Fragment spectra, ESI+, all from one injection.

Scan(spectrum="S1", prec_mz=141.0659, MZ=[41.0386,54.0334,67.0406,81.0445,95.0601,123.0554,141.0666], int=[67,187,31,999,390,708,166], ann=["C3H5+","C3H4N+ (C3H5NO2 lost)","","C4H5N2+ (C2H4O2 lost)","C5H7N2+ (CH2O2 lost)","C6H7N2O+ (H2O lost)","C6H9N2O2+ precursor"])
-> Tentatively imidazole propionate, O=C(O)CCc1c[nH]cn1 (C6H8N2O2, [M+H]+). Likely class: Azoles. (p = 0.69).
Possible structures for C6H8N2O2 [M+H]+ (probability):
  imidazole propionate, O=C(O)CCc1c[nH]cn1, p=0.69
  something else, p=0.31

Scan(spectrum="S2", prec_mz=132.1132, MZ=[43.0290,43.0539,44.0494,55.0540,58.0649,59.0728,72.0550,72.0805,73.0645,90.0550,90.0917,114.0913,115.0865,115.0943,132.1136], int=[210,37,999,163,109,72,32,42,44,343,33,41,33,59,147], ann=["","","C2H6N+ (C3H8N2O lost)","C4H7+ (CH7N3O lost)","C3H8N+ (C2H6N2O lost)","","","C4H10N+ (CH4N2O lost)","C4H9O+ (CH5N3 lost)","","","","","","C5H14N3O+ precursor"])
-> C5H14N3O+; most likely C5H13N3O as [M+H]+. No structure assigned. (p = 0.90).

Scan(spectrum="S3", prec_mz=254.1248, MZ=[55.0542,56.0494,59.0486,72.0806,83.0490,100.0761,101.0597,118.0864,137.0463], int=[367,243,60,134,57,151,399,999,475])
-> Low-mass fragments fit 118.0864 C5H12NO2+, 101.0597 C5H9O2+, 100.0761 C5H10NO+, 83.0490 C5H7O+, 72.0806 C4H10N+, 56.0494 C3H6N+, 55.0542 C4H7+. No formula scored well. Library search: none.

Scan(spectrum="S4", prec_mz=236.1128, MZ=[41.0382,42.0339,43.0176,44.0495,45.0336,60.0438,72.0435,80.0497,81.0339,84.0443,96.0442,97.0273,98.0605,126.0545,126.0562,138.0542,138.0562,144.0651,168.0650,186.0754,204.0861,204.0894], int=[381,210,345,329,253,709,338,405,238,999,629,201,287,861,383,606,196,693,439,731,235,209], ann=["C3H5+","C2H4N+","C2H3O+","C2H6N+","C2H5O+","C2H6NO+","C3H6NO+","C5H6N+","C5H5O+","C4H6NO+","C5H6NO+","","C5H8NO+","C6H8NO2+","","C7H8NO2+ (C2H10O4 lost)","","C6H10NO3+ (C3H8O3 lost)","C8H10NO3+ (CH8O3 lost)","C8H12NO4+ (CH6O2 lost)","C8H14NO5+ (CH4O lost)",""])
-> [M+H]+ of C9H17NO6; probably Methyl 2-acetamido-2-deoxy-glucopyranoside, COC1OC(CO)C(O)C(O)C1NC(C)=O or a near isomer. (p = 0.78).
Possible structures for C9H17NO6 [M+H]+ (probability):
  Methyl 2-acetamido-2-deoxy-glucopyranoside, COC1OC(CO)C(O)C(O)C1NC(C)=O, p=0.27
  COC1OC(CO)C(O)C(NC(C)=O)C1O, p=0.04
  COC1OC(C(O)CO)C(O)C1NC(C)=O, p=0.03
  something else, p=0.66

Scan(spectrum="S5", prec_mz=297.1445, MZ=[43.0173,55.0182,60.0811,65.0398,72.0437,81.0440,84.0807,86.0957,94.0651,96.0425,96.0449,122.0719,126.0557,130.0891,185.0719,192.1025,194.1184,210.1107,217.1094,251.1138,255.1359,297.1453], int=[45,54,46,43,64,111,51,48,45,50,66,44,181,63,40,368,81,54,43,53,95,999], ann=["C2H3O+","C3H3O+","C3H10N+","","C3H6NO+","C4H5N2+","C5H10N+","C5H12N+","C6H8N+","","C5H6NO+","C8H10O+•","C6H8NO2+","","C11H9N2O+","C11H14NO2+","C11H16NO2+","","C13H15NO2+•","","","C14H21N2O5+ precursor"])
-> Tentative composition C14H21N2O5+. This spectrum alone may not be enough to confirm it. (p = 0.65).

Scan(spectrum="S6", prec_mz=324.1377, MZ=[69.0448,79.0543,87.0264,91.0542,100.0391,106.0652,114.0373,128.0527,130.0683,132.0814,147.0916,151.0866,160.0430,174.0584,175.0869,189.0694,191.0850,216.0842,261.1057,279.1171,307.1113,324.1379], int=[74,55,86,129,48,586,165,171,46,52,121,92,193,228,221,137,93,45,56,102,351,999], ann=["C3H5N2+","C6H7+","C4H7S+","C7H7+ benzyl/tropylium","C4H6NO2+","C7H8N+","C5H8NS+","C6H10NS+","C6H12NS+","C9H10N+","C9H11N2+","C8H11N2O+","C6H10NO2S+","C7H12NO2S+","C10H11N2O+","C7H13N2O2S+","C7H15N2O2S+","C13H14NS+","C14H17N2OS+ (CH5NO2 lost)","C14H19N2O2S+ (CH3NO lost)","C15H19N2O3S+ (NH3 lost)","C15H22N3O3S+ precursor"])
-> [M+H]+ of C15H21N3O3S, probably CC1(C)SC(CNC(=O)C(N)c2ccccc2)NC1C(=O)O. (p = 0.70).
Possible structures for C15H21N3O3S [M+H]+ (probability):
  CC1(C)SC(CNC(=O)C(N)c2ccccc2)NC1C(=O)O, p=0.70
  something else, p=0.30

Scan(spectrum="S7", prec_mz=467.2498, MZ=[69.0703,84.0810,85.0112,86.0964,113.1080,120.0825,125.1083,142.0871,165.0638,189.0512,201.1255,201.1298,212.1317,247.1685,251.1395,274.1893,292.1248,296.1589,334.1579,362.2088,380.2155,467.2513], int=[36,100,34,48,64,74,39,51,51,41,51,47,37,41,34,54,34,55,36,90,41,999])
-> Low-mass fragments fit 86.0964 C5H12N+, 84.0810 C5H10N+, 69.0703 C5H9+. No formula scored well. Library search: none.

Scan(spectrum="S8", prec_mz=541.3386, MZ=[58.0647,84.0808,98.0973,112.1120,129.1384,151.0761,155.1181,163.0744,191.0698,206.1179,247.1429,248.1275,303.1701,319.1995,319.2063,351.2737,360.2280,362.2443,377.2505,377.2553,541.3386], int=[12,16,14,60,76,32,15,12,315,12,19,46,28,27,16,10,10,14,10,54,999], ann=["","C5H10N+","C6H12N+","C7H14N+","C7H17N2+","C9H11O2+","C8H15N2O+","","C11H11O3+","","","C14H18NO3+","C17H23N2O3+","","C23H27O+","","","C20H32N3O3+","","C20H33N4O3+","C30H45N4O5+ precursor"])
-> C30H45N4O5+; most likely C30H44N4O5 as [M+H]+. No structure assigned. (p = 0.89).
